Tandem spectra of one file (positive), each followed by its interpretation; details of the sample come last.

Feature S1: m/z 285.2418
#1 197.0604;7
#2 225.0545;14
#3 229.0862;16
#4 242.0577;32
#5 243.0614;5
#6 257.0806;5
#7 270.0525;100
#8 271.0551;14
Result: Best ion formula, uncertain: C17H33O3+. Elutes at 5.9 min.

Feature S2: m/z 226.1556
#1 181.1335;17 = C10H17N2O+
#2 209.1287;100 = C11H17N2O2+
#3 210.1317;13
#4 226.1535;7 = precursor
Result: C11H20N3O2+; most likely C11H19N3O2 as [M+H]+. No structure assigned. A better scan would help confirm this. (p = 0.74). Elutes at 0.7 min.
Ranked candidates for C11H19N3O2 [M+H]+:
  NCCCCC1NC(=O)C2CCCN2C1=O (29%)
  not listed (71%)

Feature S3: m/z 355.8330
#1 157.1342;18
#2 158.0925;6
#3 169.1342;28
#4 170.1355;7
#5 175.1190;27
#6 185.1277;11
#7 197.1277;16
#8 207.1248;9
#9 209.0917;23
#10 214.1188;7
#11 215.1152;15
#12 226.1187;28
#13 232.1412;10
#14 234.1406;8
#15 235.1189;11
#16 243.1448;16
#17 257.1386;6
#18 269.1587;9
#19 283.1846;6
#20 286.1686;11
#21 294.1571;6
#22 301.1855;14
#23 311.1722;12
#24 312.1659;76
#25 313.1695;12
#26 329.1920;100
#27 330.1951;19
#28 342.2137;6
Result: No formula scored well. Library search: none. Elutes at 3.4 min.

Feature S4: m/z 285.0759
#1 167.0358;5
#2 214.0618;5 = C13H10O3+•
#3 229.0852;12 = C14H13O3+
#4 230.0884;4
#5 242.0568;20 = C14H10O4+•
#6 257.0809;13 = C15H13O4+
#7 267.0655;5 = C16H11O4+
#8 270.0514;5 = C15H10O5+•
#9 285.0757;100 = precursor
Result: Tentatively Prunetin, COc1cc(O)c2c(=O)c(-c3ccc(O)cc3)coc2c1 (C16H12O5, [M+H]+). Likely class: Isoflavonoids. (p = 0.53). Elutes at 9.0 min.
Ranked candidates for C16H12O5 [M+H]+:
  Prunetin, COc1cc(O)c2c(=O)c(-c3ccc(O)cc3)coc2c1 (53%)
  4,5-dihydroxy-7-methoxy-3-phenylchromen-2-one, COc1cc(O)c2c(O)c(-c3ccccc3)c(=O)oc2c1 (3%)
  not listed (44%)

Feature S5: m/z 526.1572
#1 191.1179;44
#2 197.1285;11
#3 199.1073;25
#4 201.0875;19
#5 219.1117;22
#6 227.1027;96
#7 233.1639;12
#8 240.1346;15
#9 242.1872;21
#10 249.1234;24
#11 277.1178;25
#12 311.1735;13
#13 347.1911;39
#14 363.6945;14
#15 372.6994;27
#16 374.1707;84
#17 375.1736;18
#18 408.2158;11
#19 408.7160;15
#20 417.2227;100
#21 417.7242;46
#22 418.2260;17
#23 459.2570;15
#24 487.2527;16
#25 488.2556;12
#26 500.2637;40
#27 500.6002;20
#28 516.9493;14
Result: Candidate ion formulas, none certain: C25H33KN3O3S2+ (score 0.56, explains 73%). The first would be C25H33N3O3S2 as [M+K]+. If C25H33KN3O3S2+: fragments: 417.2227 C23H33N2O3S+, 242.1872 C12H24N3O2+, 233.1639 C14H21N2O+, 219.1117 C12H15N2O2+, 199.1073 C9H15N2O3+, 197.1285 C10H17N2O2+, 191.1179 C11H15N2O+. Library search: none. Elutes at 4.9 min.

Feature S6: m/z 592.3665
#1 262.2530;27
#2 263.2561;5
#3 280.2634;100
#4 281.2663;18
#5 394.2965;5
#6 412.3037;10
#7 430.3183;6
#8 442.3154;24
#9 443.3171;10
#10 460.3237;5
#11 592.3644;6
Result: Losses from the precursor: C6H12O6 to 412.3037. Candidate ion formulas, none certain: C29H54NO11+ (score 0.48, explains 80%). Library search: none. Elutes at 9.1 min.

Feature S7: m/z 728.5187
#1 207.2116;9 = C15H27+
#2 266.2470;9 = C17H32NO+
#3 285.2568;35 = C21H33+
#4 286.2615;8
#5 302.2840;21 = C21H36N+
#6 303.2857;11
#7 304.3005;7 = C21H38N+
#8 362.3063;19 = C23H40NO2+
#9 364.3203;22 = C23H42NO2+
#10 365.3234;6
#11 550.4967;9
#12 552.5083;6
#13 559.5108;8 = C37H67O3+
#14 568.5073;37 = C38H66NO2+
#15 569.5095;13
#16 570.5217;44
#17 571.5229;16
#18 572.5322;7
#19 586.5167;68 = C38H68NO3+
#20 587.5194;34
#21 588.5328;100 = C38H70NO3+
#22 589.5364;30
#23 590.5434;9
#24 591.5472;6
#25 648.4646;6 = C34H67NO8P+
#26 688.5248;7
#27 700.5215;7
#28 711.5366;6
Result: Best ion formula, uncertain: C40H75NO8P+. (p = 0.53). Elutes at 15.5 min.

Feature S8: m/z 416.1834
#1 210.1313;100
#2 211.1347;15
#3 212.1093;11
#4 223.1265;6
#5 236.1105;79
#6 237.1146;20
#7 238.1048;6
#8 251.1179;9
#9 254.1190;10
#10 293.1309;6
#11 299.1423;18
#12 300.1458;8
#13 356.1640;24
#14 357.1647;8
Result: Losses from the precursor: C2H4O2 to 356.1640. Candidate ion formulas, none certain: C18H30N3O6S+ (score 0.16, explains 95%). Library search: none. Elutes at 8.0 min.

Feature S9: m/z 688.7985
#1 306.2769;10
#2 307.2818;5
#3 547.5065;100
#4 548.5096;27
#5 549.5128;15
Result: Reads as inorganic or metal-containing ion. (p = 0.80). Elutes at 15.1 min.

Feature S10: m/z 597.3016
#1 245.2271;6 = C18H29+
#2 250.1274;5
#3 261.0364;4 = C6H14O9P+
#4 263.2370;7 = C18H31O+
#5 317.0610;4
#6 335.0737;12 = C9H20O11P+
#7 337.2728;100 = C21H37O3+
#8 338.2760;24
#9 483.2702;5 = C22H44O9P+
#10 564.3159;4
#11 582.3205;5
Result: Tentatively the lipid LPI 18:2 (C27H49O12P, [M+H]+). (p = 0.64). Elutes at 12.8 min.

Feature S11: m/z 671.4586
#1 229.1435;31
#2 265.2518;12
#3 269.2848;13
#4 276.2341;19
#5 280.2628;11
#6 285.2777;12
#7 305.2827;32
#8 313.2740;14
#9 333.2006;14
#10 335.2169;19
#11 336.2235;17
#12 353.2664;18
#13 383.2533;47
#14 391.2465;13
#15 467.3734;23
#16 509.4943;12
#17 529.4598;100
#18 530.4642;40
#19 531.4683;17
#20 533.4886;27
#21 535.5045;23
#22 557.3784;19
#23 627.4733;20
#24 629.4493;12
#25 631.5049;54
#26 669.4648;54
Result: Losses from the precursor: C2H2O to 629.4493, CO2 to 627.4733. No formula scored well. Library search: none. Elutes at 19.0 min.

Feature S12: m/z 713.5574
#1 207.2107;7 = C15H27+
#2 272.2603;4 = C16H34NO2+
#3 285.2573;16 = C21H33+
#4 287.2708;4 = C16H35N2O2+
#5 302.2829;21 = C21H36N+
#6 303.2894;7 = C18H39O3+
#7 304.2986;19 = C21H38N+
#8 348.2921;5 = C22H38NO2+
#9 348.3243;20 = C23H42NO+
#10 349.3291;8
#11 350.3019;8
#12 554.5278;48 = C38H68NO+
#13 555.5304;15
#14 556.5098;6 = C37H66NO2+
#15 556.5422;21
#16 557.5068;5
#17 557.5427;4
#18 558.5200;10
#19 568.4921;4
#20 572.5375;100 = C38H70NO2+
#21 573.5417;43
#22 574.5175;29 = C37H68NO3+
#23 574.5514;33
#24 575.5271;9
#25 575.5579;11
#26 576.5323;15 = C37H70NO3+
#27 577.5369;5
#28 695.5466;4 = C40H76N2O5P+
Result: C40H78N2O6P+; most likely C40H77N2O6P as [M+H]+. No structure assigned. Likely class: Organic phosphoric acids and derivatives. (p = 0.89). Elutes at 16.8 min.

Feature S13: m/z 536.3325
#1 184.0737;100 = C5H15NO4P+
#2 258.1097;8 = C8H21NO6P+
#3 335.2596;7 = C21H35O3+
#4 423.3622;39
#5 424.3636;12
#6 441.3717;53
#7 442.3736;16
#8 500.3120;20 = C26H47NO6P+
#9 501.3112;8
#10 518.3229;88 = C26H49NO7P+
#11 519.3277;31
#12 536.3268;6
Result: Best ion formula, uncertain: C26H51NO8P+. Likely class: Glycerophospholipids. (p = 0.78). Elutes at 9.6 min.

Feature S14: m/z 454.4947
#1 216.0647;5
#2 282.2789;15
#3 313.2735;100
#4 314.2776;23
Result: Best ion formula, uncertain: C30H64NO+. Some main peaks are unassigned, so the spectrum may be mixed. Elutes at 13.0 min.

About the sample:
Organism or sample type: Sorangium cellulosum
MS platform: maXis 4G
Medium: A medium
Method: auto-MS2
Strain: So ceGT47
Extract: culture extract
Study: Sorangium cellulosum So ce38 and So ceGT47, various media, auto-MS2 and SPL-MS2
